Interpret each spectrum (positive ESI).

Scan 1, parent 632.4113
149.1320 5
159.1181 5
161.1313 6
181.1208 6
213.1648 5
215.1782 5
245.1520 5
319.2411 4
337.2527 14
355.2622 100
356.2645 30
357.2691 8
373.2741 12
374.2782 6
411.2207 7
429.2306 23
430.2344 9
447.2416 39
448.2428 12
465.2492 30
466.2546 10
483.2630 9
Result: Low-mass fragments fit 161.1313 C12H17+, 149.1320 C11H17+. RT 6.1 min.

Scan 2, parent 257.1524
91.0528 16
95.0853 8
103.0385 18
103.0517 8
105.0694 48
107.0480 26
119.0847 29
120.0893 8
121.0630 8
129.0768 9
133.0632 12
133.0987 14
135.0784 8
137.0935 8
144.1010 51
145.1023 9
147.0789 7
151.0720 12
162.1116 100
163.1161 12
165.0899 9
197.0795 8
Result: Low-mass fragments fit 119.0847 C9H11+, 105.0694 C8H9+, 95.0853 C7H11+. RT 6.2 min.

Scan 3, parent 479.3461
105.0654 21 C3H9N2O2+
136.1207 14
142.0513 26 C9H6N2+•
161.1350 13
177.1262 16 C12H17O+
196.0861 13 C14H12O+•
209.1593 14
211.1447 18 C11H19N2O2+
241.1518 16 C12H21N2O3+
259.0450 13
279.0442 15
333.2289 13 C20H31NO3+•
335.2291 16 C19H31N2O3+
339.2695 16
346.2310 19
400.9584 14
426.3044 24 C23H42N2O5+•
427.3071 14 C27H41NO3+•
443.3248 100 C27H43N2O3+ (loss of 2 H2O)
444.3240 30
461.3353 38 C27H45N2O4+ (loss of H2O)
462.3411 16
Result: Ion C27H47N2O5+, likely [M+H]+ of C27H46N2O5; structure open. Likely class: Steroids and steroid derivatives. (p = 0.87). RT 6.3 min.

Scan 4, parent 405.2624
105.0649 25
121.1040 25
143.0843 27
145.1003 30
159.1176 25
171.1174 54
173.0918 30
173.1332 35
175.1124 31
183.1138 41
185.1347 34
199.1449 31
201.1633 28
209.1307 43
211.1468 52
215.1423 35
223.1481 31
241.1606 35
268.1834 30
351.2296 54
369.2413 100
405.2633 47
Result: Ion formula C24H37O5+; adduct and structure open. RT 6.4 min.

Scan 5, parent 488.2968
95.0848 10 C7H11+
119.0898 9
142.0892 10
154.0821 9 C6H13NNaO2+
163.0368 12 C7H8NaO3+
177.1278 18 C12H17O+
227.1018 10 C13H16NaO2+
240.1127 16
312.0977 10
317.2329 10 C17H33O5+
326.8194 10
335.2335 18
341.1089 10
355.2570 20 C22H36NaO2+
372.1951 9
388.7185 10
413.2723 15
431.2729 19 C24H40NaO5+ (loss of C2H3NO)
465.2571 11
468.2372 11
470.2819 10
488.2965 100 precursor
Result: Tentative composition C26H43NNaO6+. Likely class: Steroids and steroid derivatives. (p = 0.66). RT 6.4 min.
Possible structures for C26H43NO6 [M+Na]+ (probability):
7% glycocholic acid, CC(CCC(=O)NCC(=O)O)C1CCC2C3C(O)CC4CC(O)CCC4(C)C3CC(O)C12C
3% CC(CCC(=O)NCC(=O)O)C1CCC2C3CC(O)C4CC(O)CCC4(C)C3CC(O)C12C
90% not listed

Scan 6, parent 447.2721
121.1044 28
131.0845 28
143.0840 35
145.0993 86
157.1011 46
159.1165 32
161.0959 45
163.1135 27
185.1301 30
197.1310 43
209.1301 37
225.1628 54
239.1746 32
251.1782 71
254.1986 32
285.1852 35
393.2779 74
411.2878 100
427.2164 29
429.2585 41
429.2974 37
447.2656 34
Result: Precursor loses H2O to 429.2585. Low-mass fragments fit 159.1165 C12H15+, 157.1011 C12H13+, 131.0845 C10H11+. RT 6.7 min.

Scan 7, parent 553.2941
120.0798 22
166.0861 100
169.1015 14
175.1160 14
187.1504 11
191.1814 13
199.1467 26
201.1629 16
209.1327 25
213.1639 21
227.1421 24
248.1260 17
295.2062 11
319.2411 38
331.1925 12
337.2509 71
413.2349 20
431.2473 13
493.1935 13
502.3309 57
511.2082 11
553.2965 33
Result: Low-mass fragments fit 169.1015 C13H13+, 120.0798 C8H10N+. Commonly read as 120.0798 (phenylalanine immonium), though other structures fit. RT 6.7 min.

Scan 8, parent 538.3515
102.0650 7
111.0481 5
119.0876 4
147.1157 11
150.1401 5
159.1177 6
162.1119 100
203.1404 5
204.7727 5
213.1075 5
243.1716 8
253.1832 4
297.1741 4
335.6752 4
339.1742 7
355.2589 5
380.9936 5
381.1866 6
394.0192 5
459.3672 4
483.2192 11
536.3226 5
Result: Low-mass fragments fit 147.1157 C11H15+, 102.0650 C3H8N3O+. RT 7.0 min.

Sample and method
Organisms in the study include: Homo sapiens, Rattus norvegicus
Acquired on: maXis
Preparation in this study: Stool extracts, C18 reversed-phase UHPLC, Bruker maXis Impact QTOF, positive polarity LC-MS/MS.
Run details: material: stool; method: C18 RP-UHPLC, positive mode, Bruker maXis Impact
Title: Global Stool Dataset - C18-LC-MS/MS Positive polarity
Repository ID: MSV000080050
